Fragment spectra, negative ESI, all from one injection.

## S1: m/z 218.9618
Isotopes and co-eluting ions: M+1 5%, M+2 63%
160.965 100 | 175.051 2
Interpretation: Ion formula probably C8H5Cl2O3-. Some main peaks are unassigned, so the spectrum may be mixed. tR 23.5 min. Collision energy 35.

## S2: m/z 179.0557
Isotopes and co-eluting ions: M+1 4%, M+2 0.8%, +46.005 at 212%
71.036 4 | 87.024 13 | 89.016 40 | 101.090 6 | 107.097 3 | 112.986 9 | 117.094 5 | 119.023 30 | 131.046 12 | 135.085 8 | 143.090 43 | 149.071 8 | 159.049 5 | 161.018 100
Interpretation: Ion formula probably C6H11O6-. This ion alone may not settle the call. Some main peaks are unassigned, so the spectrum may be mixed. tR 23.4 min. Collision energy 35.

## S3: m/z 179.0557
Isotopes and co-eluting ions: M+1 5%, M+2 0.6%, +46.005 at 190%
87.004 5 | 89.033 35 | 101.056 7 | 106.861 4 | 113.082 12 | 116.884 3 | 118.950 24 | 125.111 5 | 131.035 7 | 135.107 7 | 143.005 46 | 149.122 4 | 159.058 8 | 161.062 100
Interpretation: Ion formula probably C6H11O6-. This ion alone may not settle the call. Some main peaks are unassigned, so the spectrum may be mixed. tR 23.5 min. Collision energy 35.

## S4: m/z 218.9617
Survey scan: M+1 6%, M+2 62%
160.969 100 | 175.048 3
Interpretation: Ion formula probably C8H5Cl2O3-. This scan alone may not settle the call. Some main peaks are unassigned, so the spectrum may be mixed. tR 23.5 min. Collision energy 35.

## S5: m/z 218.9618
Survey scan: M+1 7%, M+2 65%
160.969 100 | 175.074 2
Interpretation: Ion formula probably C8H5Cl2O3-. Some main peaks are unassigned, so the spectrum may be mixed. tR 23.5 min. Collision energy 35.

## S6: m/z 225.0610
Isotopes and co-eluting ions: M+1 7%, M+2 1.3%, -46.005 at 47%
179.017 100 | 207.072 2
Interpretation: Ion formula probably C7H13O8-. This scan alone may not settle the call. Some main peaks are unassigned, so the spectrum may be mixed. tR 23.4 min. Collision energy 35.

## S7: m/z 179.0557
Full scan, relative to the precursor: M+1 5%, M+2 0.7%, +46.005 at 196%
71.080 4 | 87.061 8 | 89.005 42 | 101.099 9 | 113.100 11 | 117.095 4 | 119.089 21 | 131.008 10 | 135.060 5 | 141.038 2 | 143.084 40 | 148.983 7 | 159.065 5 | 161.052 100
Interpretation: Ion formula probably C6H11O6-. This ion alone may not settle the call. Some main peaks are unassigned, so the spectrum may be mixed. tR 23.5 min. Collision energy 35.

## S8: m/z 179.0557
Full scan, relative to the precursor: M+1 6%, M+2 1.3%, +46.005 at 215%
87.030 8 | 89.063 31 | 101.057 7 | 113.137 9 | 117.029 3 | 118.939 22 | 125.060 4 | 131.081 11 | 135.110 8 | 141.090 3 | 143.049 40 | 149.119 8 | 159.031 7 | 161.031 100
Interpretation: Ion formula probably C6H11O6-. This ion alone may not settle the call. Some main peaks are unassigned, so the spectrum may be mixed. tR 23.4 min. Collision energy 35.

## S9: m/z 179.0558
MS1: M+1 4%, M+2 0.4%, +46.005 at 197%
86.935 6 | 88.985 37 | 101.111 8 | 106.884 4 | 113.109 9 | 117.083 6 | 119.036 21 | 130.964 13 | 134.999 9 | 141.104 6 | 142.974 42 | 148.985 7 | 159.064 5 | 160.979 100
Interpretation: Ion formula probably C6H11O6-. This ion alone may not settle the call. Some main peaks are unassigned, so the spectrum may be mixed. tR 23.4 min. Collision energy 35.

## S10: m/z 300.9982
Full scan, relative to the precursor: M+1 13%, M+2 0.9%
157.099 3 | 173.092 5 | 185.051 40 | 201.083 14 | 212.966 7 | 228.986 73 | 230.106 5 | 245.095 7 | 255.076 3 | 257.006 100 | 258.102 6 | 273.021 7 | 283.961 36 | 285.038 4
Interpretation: Ion formula probably C14H5O8-. This scan alone may not settle the call. tR 23.4 min. Collision energy 35.

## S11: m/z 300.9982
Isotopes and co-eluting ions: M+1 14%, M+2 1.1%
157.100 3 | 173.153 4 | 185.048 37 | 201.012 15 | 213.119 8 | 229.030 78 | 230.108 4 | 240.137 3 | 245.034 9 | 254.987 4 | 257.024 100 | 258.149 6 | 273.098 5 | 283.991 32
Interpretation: Ion formula probably C14H5O8-. This scan alone may not settle the call. Some main peaks are unassigned, so the spectrum may be mixed. tR 23.3 min. Collision energy 35.

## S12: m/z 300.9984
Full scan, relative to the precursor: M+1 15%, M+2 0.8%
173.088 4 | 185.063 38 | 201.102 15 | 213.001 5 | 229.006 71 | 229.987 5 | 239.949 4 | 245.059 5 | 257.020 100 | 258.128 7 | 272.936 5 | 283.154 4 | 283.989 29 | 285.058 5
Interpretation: Ion formula C14H5O8-; adduct and structure open. This scan alone may not settle the call. Some main peaks are unassigned, so the spectrum may be mixed. tR 23.5 min. Collision energy 35.

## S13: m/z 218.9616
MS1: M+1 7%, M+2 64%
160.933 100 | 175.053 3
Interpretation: Ion formula C8H5Cl2O3-; adduct and structure open. This scan alone may not settle the call. Some main peaks are unassigned, so the spectrum may be mixed. tR 23.3 min. Collision energy 35.

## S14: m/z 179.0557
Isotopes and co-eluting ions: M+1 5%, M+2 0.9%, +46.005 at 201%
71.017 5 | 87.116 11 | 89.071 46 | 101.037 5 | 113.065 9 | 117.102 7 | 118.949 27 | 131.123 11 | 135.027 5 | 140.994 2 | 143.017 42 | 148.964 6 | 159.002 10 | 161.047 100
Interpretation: Ion formula probably C6H11O6-. This ion alone may not settle the call. Some main peaks are unassigned, so the spectrum may be mixed. tR 23.6 min. Collision energy 35.

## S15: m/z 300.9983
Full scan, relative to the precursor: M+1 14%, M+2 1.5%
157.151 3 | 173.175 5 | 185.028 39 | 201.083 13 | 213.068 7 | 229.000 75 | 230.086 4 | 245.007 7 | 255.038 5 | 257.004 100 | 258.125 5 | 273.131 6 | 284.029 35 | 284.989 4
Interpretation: Ion formula probably C14H5O8-. tR 23.4 min. Collision energy 35.

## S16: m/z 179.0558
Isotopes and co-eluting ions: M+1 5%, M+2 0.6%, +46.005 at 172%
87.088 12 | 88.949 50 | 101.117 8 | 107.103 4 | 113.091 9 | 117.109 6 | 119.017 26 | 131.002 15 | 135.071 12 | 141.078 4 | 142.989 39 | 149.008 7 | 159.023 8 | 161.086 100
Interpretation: Ion formula probably C6H11O6-. This ion alone may not settle the call. Some main peaks are unassigned, so the spectrum may be mixed. tR 23.5 min. Collision energy 35.

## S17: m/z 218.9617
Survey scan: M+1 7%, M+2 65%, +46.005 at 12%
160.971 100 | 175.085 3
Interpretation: Ion formula probably C8H5Cl2O3-. Some main peaks are unassigned, so the spectrum may be mixed. tR 23.3 min. Collision energy 35.

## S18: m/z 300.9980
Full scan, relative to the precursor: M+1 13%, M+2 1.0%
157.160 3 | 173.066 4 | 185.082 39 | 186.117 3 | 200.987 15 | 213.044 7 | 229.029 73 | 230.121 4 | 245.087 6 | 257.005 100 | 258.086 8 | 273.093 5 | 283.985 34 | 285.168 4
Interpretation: Ion formula C14H5O8-; adduct and structure open. This scan alone may not settle the call. tR 23.4 min. Collision energy 35.

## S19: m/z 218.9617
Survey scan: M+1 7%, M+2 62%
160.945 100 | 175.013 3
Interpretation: Ion formula probably C8H5Cl2O3-. This scan alone may not settle the call. Some main peaks are unassigned, so the spectrum may be mixed. tR 23.4 min. Collision energy 35.

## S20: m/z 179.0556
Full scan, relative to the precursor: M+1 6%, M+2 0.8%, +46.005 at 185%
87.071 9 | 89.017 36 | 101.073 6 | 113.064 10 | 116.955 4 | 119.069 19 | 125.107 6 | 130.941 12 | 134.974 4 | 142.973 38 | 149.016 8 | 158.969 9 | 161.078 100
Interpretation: Ion formula probably C6H11O6-. This ion alone may not settle the call. Some main peaks are unassigned, so the spectrum may be mixed. tR 23.4 min. Collision energy 35.

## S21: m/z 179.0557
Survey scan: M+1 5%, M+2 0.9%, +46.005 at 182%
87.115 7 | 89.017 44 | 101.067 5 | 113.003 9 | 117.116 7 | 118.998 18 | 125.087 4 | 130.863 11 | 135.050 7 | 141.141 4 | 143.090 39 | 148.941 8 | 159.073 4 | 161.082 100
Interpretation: Ion formula probably C6H11O6-. This ion alone may not settle the call. Some main peaks are unassigned, so the spectrum may be mixed. tR 23.3 min. Collision energy 35.

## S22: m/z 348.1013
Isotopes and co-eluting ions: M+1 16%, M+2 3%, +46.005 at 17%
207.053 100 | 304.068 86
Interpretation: [M-H]- of C16H19N3O4S; a weak lead is Ampicillin, CC1(C)SC2C(NC(=O)C(N)c3ccccc3)C(=O)N2C1C(=O)O or something close to it. This scan alone may not settle the call. Estimated probability 0.68. tR 23.3 min. Collision energy 35.
Chance of each structure for C16H19N3O4S [M-H]-: Ampicillin, CC1(C)SC2C(NC(=O)C(N)c3ccccc3)C(=O)N2C1C(=O)O, p=0.68 | Penicillin T, CC1(C)SC2C(NC(=O)Cc3ccc(N)cc3)C(=O)N2C1C(=O)O, p=0.03 | not listed, p=0.29

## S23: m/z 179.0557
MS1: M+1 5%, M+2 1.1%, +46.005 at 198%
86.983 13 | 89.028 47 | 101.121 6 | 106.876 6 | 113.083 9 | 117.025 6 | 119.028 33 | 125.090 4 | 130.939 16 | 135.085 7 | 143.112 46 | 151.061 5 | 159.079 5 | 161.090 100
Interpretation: Ion formula probably C6H11O6-. This ion alone may not settle the call. Some main peaks are unassigned, so the spectrum may be mixed. tR 23.3 min. Collision energy 35.

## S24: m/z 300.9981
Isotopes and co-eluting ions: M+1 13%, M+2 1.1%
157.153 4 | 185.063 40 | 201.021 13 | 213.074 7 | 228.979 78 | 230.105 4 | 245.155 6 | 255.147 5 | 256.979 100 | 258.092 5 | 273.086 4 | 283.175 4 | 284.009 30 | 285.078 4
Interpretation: Ion formula probably C14H5O8-. This scan alone may not settle the call. tR 23.3 min. Collision energy 35.

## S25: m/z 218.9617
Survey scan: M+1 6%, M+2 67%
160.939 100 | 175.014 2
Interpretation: Ion formula probably C8H5Cl2O3-. Some main peaks are unassigned, so the spectrum may be mixed. tR 23.5 min. Collision energy 35.

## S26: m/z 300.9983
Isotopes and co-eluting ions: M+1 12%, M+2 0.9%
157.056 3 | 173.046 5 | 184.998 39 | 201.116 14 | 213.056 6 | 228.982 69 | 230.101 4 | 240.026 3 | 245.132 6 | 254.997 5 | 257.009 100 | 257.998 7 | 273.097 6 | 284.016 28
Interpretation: Ion formula probably C14H5O8-. tR 23.5 min. Collision energy 35.

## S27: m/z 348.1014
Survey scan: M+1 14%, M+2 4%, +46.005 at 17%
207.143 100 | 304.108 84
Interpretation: Ion formula probably C16H18N3O4S-. This scan alone may not settle the call. Some main peaks are unassigned, so the spectrum may be mixed. tR 23.3 min. Collision energy 35.

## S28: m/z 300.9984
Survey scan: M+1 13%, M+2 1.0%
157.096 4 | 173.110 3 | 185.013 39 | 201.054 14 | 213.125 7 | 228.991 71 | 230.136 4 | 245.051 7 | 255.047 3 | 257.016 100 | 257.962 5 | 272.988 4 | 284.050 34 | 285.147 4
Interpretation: Ion formula C14H5O8-; adduct and structure open. This scan alone may not settle the call. Some main peaks are unassigned, so the spectrum may be mixed. tR 23.5 min. Collision energy 35.

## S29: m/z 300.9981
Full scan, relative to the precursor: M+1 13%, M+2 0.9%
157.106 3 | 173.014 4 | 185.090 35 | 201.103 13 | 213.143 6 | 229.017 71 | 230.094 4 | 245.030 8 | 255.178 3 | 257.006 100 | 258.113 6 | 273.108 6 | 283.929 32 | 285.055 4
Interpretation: Ion formula C14H5O8-; adduct and structure open. tR 23.3 min. Collision energy 35.

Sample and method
Listed for the study as a whole: Jatropha curcas, blank sample
MS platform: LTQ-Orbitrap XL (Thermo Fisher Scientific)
Sample metadata: organism: Jatropha curcas; dev stage: stage 2; tissue: fruit; isolate: KDRI2022_SE15_JC0002
Study: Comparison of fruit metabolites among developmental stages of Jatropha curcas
